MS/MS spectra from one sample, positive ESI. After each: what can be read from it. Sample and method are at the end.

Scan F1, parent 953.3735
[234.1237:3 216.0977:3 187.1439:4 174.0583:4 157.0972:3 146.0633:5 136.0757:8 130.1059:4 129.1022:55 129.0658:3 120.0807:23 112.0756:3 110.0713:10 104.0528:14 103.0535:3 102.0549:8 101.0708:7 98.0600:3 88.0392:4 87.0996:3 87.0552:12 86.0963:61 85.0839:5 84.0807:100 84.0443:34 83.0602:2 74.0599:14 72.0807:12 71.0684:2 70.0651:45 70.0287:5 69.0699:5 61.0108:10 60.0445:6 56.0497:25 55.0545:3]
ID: By mass alone: 136.0757 C8H10NO+, 129.1022 C6H13N2O+, 120.0807 C8H10N+, 110.0713 C5H8N3+, 102.0549 C4H8NO2+, 101.0708 C4H9N2O+, 87.0552 C3H7N2O+, 86.0963 C5H12N+, 84.0807 C5H10N+, 84.0443 C4H6NO+, 74.0599 C3H8NO+, 72.0807 C4H10N+, 70.0651 C4H8N+, 69.0699 C5H9+, 60.0445 C2H6NO+, 56.0497 C3H6N+. No formula scored well. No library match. Eluted at 274 s.

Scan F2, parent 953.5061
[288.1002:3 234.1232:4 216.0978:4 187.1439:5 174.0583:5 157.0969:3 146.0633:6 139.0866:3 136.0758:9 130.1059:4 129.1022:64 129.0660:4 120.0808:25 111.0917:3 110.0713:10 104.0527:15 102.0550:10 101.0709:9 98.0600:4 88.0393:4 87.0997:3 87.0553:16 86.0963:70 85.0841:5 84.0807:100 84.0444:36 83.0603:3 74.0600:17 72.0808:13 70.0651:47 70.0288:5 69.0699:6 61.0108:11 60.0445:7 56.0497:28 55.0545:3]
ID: By mass alone: 136.0758 C8H10NO+, 129.1022 C6H13N2O+, 120.0808 C8H10N+, 110.0713 C5H8N3+, 102.0550 C4H8NO2+, 101.0709 C4H9N2O+, 87.0553 C3H7N2O+, 86.0963 C5H12N+, 84.0807 C5H10N+, 84.0444 C4H6NO+, 74.0600 C3H8NO+, 72.0808 C4H10N+, 70.0651 C4H8N+, 69.0699 C5H9+, 60.0445 C2H6NO+, 56.0497 C3H6N+. No formula scored well. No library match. Eluted at 274 s.

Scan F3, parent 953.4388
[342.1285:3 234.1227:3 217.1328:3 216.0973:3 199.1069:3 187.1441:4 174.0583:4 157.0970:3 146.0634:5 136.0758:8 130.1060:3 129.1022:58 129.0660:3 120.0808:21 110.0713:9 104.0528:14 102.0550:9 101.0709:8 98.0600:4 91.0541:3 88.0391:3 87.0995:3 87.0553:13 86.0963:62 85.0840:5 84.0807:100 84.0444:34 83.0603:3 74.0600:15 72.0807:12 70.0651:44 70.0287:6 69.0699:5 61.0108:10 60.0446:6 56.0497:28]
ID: By mass alone: 136.0758 C8H10NO+, 129.1022 C6H13N2O+, 120.0808 C8H10N+, 110.0713 C5H8N3+, 102.0550 C4H8NO2+, 101.0709 C4H9N2O+, 87.0553 C3H7N2O+, 86.0963 C5H12N+, 84.0807 C5H10N+, 84.0444 C4H6NO+, 74.0600 C3H8NO+, 72.0807 C4H10N+, 70.0651 C4H8N+, 70.0287 C3H4NO+, 69.0699 C5H9+, 60.0446 C2H6NO+, 56.0497 C3H6N+. No formula scored well. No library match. Eluted at 275 s.

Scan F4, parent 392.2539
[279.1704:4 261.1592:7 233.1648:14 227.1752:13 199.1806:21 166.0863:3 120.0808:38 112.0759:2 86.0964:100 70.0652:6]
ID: [M+H]+ of C21H33N3O4; a weak lead is Leu-Leu-Phe, CC(C)CC(N)C(=O)NC(CC(C)C)C(=O)NC(Cc1ccccc1)C(=O)O or something close to it. Class: Polypeptides. Eluted at 276 s.
Chance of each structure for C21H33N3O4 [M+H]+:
  Leu-Leu-Phe, CC(C)CC(N)C(=O)NC(CC(C)C)C(=O)NC(Cc1ccccc1)C(=O)O 21%
  Ile-Leu-Phe, CCC(C)C(N)C(=O)NC(CC(C)C)C(=O)NC(Cc1ccccc1)C(=O)O 5%
  Leu-Ile-Phe, CCC(C)C(NC(=O)C(N)CC(C)C)C(=O)NC(Cc1ccccc1)C(=O)O 5%
  Ile-Ile-Phe, CCC(C)C(N)C(=O)NC(C(=O)NC(Cc1ccccc1)C(=O)O)C(C)CC 4%
  not listed 65%
Peak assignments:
  m/z 279.1704 C15H23N2O3+
  m/z 261.1592 C15H21N2O2+
  m/z 233.1648 C14H21N2O+
  m/z 227.1752 C12H23N2O2+
  m/z 199.1806 C11H23N2O+
  m/z 120.0808 C8H10N+
  m/z 86.0964 C5H12N+
  m/z 70.0652 C4H8N+

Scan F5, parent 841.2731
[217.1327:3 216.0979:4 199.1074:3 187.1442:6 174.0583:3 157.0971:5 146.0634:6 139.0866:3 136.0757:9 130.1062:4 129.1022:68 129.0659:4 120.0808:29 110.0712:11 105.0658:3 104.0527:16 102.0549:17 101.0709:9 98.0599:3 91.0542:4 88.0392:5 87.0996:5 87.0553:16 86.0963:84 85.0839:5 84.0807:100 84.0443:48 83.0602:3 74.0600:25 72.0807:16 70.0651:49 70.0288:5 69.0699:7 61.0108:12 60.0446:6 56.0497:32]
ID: By mass alone: 157.0971 C7H13N2O2+, 136.0757 C8H10NO+, 129.1022 C6H13N2O+, 120.0808 C8H10N+, 110.0712 C5H8N3+, 102.0549 C4H8NO2+, 101.0709 C4H9N2O+, 88.0392 C3H6NO2+, 87.0553 C3H7N2O+, 86.0963 C5H12N+, 84.0807 C5H10N+, 84.0443 C4H6NO+, 74.0600 C3H8NO+, 72.0807 C4H10N+, 70.0651 C4H8N+, 70.0288 C3H4NO+, 69.0699 C5H9+, 60.0446 C2H6NO+, 56.0497 C3H6N+. No formula scored well. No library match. Eluted at 276 s.

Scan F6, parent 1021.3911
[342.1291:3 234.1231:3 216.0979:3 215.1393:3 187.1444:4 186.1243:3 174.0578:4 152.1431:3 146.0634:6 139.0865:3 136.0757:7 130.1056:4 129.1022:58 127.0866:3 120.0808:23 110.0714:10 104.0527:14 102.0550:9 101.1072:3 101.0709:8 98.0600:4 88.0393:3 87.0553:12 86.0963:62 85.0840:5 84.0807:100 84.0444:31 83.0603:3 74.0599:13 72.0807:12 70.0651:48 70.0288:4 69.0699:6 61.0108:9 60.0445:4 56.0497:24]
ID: By mass alone: 136.0757 C8H10NO+, 129.1022 C6H13N2O+, 120.0808 C8H10N+, 110.0714 C5H8N3+, 102.0550 C4H8NO2+, 101.0709 C4H9N2O+, 87.0553 C3H7N2O+, 86.0963 C5H12N+, 84.0807 C5H10N+, 84.0444 C4H6NO+, 74.0599 C3H8NO+, 72.0807 C4H10N+, 70.0651 C4H8N+, 69.0699 C5H9+, 56.0497 C3H6N+. No formula scored well. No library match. Eluted at 276 s.

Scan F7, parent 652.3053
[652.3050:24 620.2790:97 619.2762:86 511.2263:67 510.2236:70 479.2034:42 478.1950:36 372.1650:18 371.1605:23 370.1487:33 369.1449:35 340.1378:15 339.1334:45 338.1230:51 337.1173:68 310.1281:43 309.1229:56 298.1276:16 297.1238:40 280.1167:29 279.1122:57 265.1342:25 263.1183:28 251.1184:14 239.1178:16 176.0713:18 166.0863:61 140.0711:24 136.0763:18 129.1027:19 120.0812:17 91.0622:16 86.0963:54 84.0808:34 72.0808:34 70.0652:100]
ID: C34H43N4O9+; most likely C34H42N4O9 as [M+H]+. No structure assigned. The selected precursor is its M+1 isotope peak. Eluted at 274 s.

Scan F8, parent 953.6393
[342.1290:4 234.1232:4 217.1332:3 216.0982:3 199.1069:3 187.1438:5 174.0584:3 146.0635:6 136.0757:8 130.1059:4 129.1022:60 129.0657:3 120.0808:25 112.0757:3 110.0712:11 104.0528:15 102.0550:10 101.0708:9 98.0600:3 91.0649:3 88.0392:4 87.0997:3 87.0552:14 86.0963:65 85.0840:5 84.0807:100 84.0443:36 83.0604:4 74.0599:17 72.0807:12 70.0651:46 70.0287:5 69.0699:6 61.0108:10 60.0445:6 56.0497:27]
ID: By mass alone: 136.0757 C8H10NO+, 129.1022 C6H13N2O+, 120.0808 C8H10N+, 110.0712 C5H8N3+, 102.0550 C4H8NO2+, 101.0708 C4H9N2O+, 87.0552 C3H7N2O+, 86.0963 C5H12N+, 84.0807 C5H10N+, 84.0443 C4H6NO+, 74.0599 C3H8NO+, 72.0807 C4H10N+, 70.0651 C4H8N+, 70.0287 C3H4NO+, 69.0699 C5H9+, 60.0445 C2H6NO+, 56.0497 C3H6N+. No formula scored well. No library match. Eluted at 273 s.

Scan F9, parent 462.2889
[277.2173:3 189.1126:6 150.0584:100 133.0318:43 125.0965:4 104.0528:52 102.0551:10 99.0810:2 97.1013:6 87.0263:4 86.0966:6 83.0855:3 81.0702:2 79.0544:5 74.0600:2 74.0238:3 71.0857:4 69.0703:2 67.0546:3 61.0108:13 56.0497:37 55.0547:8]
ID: Best ion formula, uncertain: C23H44NO6S+. Eluted at 276 s.
Peak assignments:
  m/z 189.1126 C9H17O4+
  m/z 150.0584 C5H12NO2S+
  m/z 133.0318 C5H9O2S+
  m/z 125.0965 C8H13O+
  m/z 104.0528 C4H10NS+
  m/z 102.0551 C4H8NO2+
  m/z 97.1013 C7H13+
  m/z 86.0966 C5H12N+
  m/z 79.0544 C6H7+
  m/z 71.0857 C5H11+
  m/z 61.0108 C2H5S+
  m/z 56.0497 C3H6N+
  m/z 55.0547 C4H7+

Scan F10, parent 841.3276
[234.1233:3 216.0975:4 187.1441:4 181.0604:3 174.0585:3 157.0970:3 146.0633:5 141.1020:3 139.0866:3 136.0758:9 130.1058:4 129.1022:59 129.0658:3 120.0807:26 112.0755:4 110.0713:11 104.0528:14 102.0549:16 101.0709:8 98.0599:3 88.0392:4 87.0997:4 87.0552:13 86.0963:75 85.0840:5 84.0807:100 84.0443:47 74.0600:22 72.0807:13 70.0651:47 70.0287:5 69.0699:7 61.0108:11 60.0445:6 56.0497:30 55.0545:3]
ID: By mass alone: 136.0758 C8H10NO+, 129.1022 C6H13N2O+, 120.0807 C8H10N+, 110.0713 C5H8N3+, 102.0549 C4H8NO2+, 101.0709 C4H9N2O+, 87.0552 C3H7N2O+, 86.0963 C5H12N+, 84.0807 C5H10N+, 84.0443 C4H6NO+, 74.0600 C3H8NO+, 72.0807 C4H10N+, 70.0651 C4H8N+, 69.0699 C5H9+, 60.0445 C2H6NO+, 56.0497 C3H6N+. No formula scored well. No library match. Eluted at 273 s.

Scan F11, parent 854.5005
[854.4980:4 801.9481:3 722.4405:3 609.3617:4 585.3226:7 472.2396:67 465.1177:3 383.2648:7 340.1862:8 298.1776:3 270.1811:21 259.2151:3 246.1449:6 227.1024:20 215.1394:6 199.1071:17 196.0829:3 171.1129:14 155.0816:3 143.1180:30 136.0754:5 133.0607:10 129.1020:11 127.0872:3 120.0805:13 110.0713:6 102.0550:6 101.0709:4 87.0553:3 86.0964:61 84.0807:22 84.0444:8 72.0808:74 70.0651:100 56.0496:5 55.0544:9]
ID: C39H68N9O12+; most likely C39H67N9O12 as [M+H]+. No structure assigned. Class: Carboxylic acids and derivatives. Eluted at 276 s.
Peak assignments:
  m/z 854.4980 C39H68N9O12+ precursor
  m/z 340.1862 C16H26N3O5+
  m/z 270.1811 C13H24N3O3+
  m/z 246.1449 C10H20N3O4+
  m/z 227.1024 C10H15N2O4+
  m/z 215.1394 C10H19N2O3+
  m/z 199.1071 C9H15N2O3+
  m/z 171.1129 C8H15N2O2+
  m/z 143.1180 C7H15N2O+
  m/z 136.0754 C8H10NO+
  m/z 133.0607 C4H9N2O3+
  m/z 129.1020 C6H13N2O+
  m/z 120.0805 C8H10N+
  m/z 110.0713 C5H8N3+
  m/z 102.0550 C4H8NO2+
  m/z 86.0964 C5H12N+
  m/z 84.0807 C5H10N+
  m/z 84.0444 C4H6NO+
  m/z 72.0808 C4H10N+
  m/z 70.0651 C4H8N+
  m/z 56.0496 C3H6N+
  m/z 55.0544 C4H7+

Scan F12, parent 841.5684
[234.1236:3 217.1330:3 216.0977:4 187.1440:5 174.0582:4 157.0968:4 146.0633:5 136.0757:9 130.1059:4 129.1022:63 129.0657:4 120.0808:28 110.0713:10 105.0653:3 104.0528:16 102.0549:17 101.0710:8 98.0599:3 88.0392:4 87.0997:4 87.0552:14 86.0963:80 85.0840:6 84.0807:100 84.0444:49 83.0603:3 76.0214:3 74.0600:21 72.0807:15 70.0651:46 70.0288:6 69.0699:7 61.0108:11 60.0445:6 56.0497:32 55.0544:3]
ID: By mass alone: 136.0757 C8H10NO+, 129.1022 C6H13N2O+, 120.0808 C8H10N+, 110.0713 C5H8N3+, 102.0549 C4H8NO2+, 101.0710 C4H9N2O+, 87.0552 C3H7N2O+, 86.0963 C5H12N+, 84.0807 C5H10N+, 84.0444 C4H6NO+, 74.0600 C3H8NO+, 72.0807 C4H10N+, 70.0651 C4H8N+, 70.0288 C3H4NO+, 69.0699 C5H9+, 60.0445 C2H6NO+, 56.0497 C3H6N+. No formula scored well. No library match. Eluted at 273 s.

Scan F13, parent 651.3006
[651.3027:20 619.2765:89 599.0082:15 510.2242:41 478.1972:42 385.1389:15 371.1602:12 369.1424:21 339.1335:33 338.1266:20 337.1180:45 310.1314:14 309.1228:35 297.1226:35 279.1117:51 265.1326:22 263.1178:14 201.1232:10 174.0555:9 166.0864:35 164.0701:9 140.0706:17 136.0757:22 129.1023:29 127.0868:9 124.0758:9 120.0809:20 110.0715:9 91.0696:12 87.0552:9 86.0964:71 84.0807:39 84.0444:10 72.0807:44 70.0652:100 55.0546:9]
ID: C34H43N4O9+; most likely C34H42N4O9 as [M+H]+. No structure assigned. Eluted at 275 s.
Peak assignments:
  m/z 651.3027 C34H43N4O9+ precursor
  m/z 619.2765 C33H39N4O8+ loss of CH4O
  m/z 510.2242 C27H32N3O7+
  m/z 478.1972 C26H28N3O6+
  m/z 385.1389 C20H21N2O6+
  m/z 371.1602 C20H23N2O5+
  m/z 369.1424 C17H23NO8+•
  m/z 339.1335 C19H19N2O4+
  m/z 338.1266 C19H18N2O4+•
  m/z 337.1180 C19H17N2O4+
  m/z 310.1314 C18H18N2O3+•
  m/z 309.1228 C18H17N2O3+
  m/z 297.1226 C17H17N2O3+
  m/z 279.1117 C17H15N2O2+
  m/z 265.1326 C17H17N2O+
  m/z 263.1178 C17H15N2O+
  m/z 201.1232 C9H17N2O3+
  m/z 174.0555 C10H8NO2+
  m/z 166.0864 C9H12NO2+
  m/z 164.0701 C9H10NO2+
  m/z 140.0706 C7H10NO2+
  m/z 136.0757 C8H10NO+
  m/z 129.1023 C6H13N2O+
  m/z 127.0868 C6H11N2O+
  m/z 124.0758 C7H10NO+
  m/z 120.0809 C8H10N+
  m/z 110.0715 C5H8N3+
  m/z 87.0552 C3H7N2O+
  m/z 86.0964 C5H12N+
  m/z 84.0807 C5H10N+
  m/z 84.0444 C4H6NO+
  m/z 72.0807 C4H10N+
  m/z 70.0652 C4H8N+
  m/z 55.0546 C4H7+

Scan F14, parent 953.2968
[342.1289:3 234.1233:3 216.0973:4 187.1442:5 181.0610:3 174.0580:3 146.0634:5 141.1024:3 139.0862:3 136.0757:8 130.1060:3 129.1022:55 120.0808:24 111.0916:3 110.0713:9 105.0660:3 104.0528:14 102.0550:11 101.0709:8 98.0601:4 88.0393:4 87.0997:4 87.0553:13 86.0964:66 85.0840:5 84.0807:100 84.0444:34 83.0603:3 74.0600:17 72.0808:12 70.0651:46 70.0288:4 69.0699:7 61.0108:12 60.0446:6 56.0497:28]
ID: By mass alone: 136.0757 C8H10NO+, 129.1022 C6H13N2O+, 120.0808 C8H10N+, 110.0713 C5H8N3+, 102.0550 C4H8NO2+, 101.0709 C4H9N2O+, 87.0553 C3H7N2O+, 86.0964 C5H12N+, 84.0807 C5H10N+, 84.0444 C4H6NO+, 74.0600 C3H8NO+, 72.0808 C4H10N+, 70.0651 C4H8N+, 69.0699 C5H9+, 60.0446 C2H6NO+, 56.0497 C3H6N+. No formula scored well. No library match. Eluted at 275 s.

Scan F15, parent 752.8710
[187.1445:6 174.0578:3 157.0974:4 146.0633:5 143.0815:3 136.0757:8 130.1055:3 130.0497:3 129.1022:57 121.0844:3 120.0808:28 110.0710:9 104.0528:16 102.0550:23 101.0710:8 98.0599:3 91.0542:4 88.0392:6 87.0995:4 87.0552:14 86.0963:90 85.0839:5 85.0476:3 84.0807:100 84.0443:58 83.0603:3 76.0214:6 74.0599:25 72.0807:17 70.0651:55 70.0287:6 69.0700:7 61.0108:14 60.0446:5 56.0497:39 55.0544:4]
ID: By mass alone: 136.0757 C8H10NO+, 129.1022 C6H13N2O+, 120.0808 C8H10N+, 110.0710 C5H8N3+, 102.0550 C4H8NO2+, 101.0710 C4H9N2O+, 88.0392 C3H6NO2+, 87.0552 C3H7N2O+, 86.0963 C5H12N+, 84.0807 C5H10N+, 84.0443 C4H6NO+, 74.0599 C3H8NO+, 72.0807 C4H10N+, 70.0651 C4H8N+, 70.0287 C3H4NO+, 69.0700 C5H9+, 60.0446 C2H6NO+, 56.0497 C3H6N+. No formula scored well. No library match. Eluted at 274 s.

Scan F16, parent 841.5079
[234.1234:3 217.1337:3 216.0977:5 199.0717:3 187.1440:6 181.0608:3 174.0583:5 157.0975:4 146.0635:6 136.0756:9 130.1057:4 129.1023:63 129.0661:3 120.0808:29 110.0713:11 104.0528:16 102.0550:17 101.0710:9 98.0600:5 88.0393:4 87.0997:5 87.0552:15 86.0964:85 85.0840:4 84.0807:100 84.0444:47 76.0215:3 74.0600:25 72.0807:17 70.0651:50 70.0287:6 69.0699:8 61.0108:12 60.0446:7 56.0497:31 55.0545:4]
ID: By mass alone: 136.0756 C8H10NO+, 129.1023 C6H13N2O+, 120.0808 C8H10N+, 110.0713 C5H8N3+, 102.0550 C4H8NO2+, 101.0710 C4H9N2O+, 87.0552 C3H7N2O+, 86.0964 C5H12N+, 84.0807 C5H10N+, 84.0444 C4H6NO+, 74.0600 C3H8NO+, 72.0807 C4H10N+, 70.0651 C4H8N+, 70.0287 C3H4NO+, 69.0699 C5H9+, 60.0446 C2H6NO+, 56.0497 C3H6N+. No formula scored well. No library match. Eluted at 276 s.

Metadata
Species: Mus musculus
Mass spectrometer: Q Exactive
Sample metadata: extract: 70% methanol; material: cecum
Title: BAAT knockout mouse metabolome
Keywords: Mouse, bile acid, BAAT
Accession: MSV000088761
